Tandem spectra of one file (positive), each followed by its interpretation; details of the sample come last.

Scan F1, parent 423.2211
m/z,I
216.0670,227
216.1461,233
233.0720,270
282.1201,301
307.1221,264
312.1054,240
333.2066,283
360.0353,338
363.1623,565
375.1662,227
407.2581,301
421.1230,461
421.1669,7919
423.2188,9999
Best ion formula, uncertain: C26H32ClN2O+. A better scan would help confirm this. RT 153 s.

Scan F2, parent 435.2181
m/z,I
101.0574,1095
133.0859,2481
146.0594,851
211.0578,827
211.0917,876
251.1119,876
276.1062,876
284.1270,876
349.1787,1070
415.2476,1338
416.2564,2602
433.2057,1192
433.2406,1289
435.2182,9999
Best ion formula, uncertain: C18H36NaO10+. This ion alone may not settle the call. RT 153 s.

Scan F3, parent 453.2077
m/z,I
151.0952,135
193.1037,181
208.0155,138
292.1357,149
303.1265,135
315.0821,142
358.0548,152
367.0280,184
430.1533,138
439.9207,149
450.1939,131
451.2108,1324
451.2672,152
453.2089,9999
Best ion formula, uncertain: C24H31F2O6+. A better scan would help confirm this. RT 154 s.

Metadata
Source: Homo sapiens
MS platform: maXis
Preparation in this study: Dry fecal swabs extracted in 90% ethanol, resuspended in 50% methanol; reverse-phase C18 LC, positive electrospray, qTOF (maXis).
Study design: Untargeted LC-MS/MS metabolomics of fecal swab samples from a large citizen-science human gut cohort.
Material: feces
Extract: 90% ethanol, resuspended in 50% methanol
Project: AmericanGut3K dataset
MassIVE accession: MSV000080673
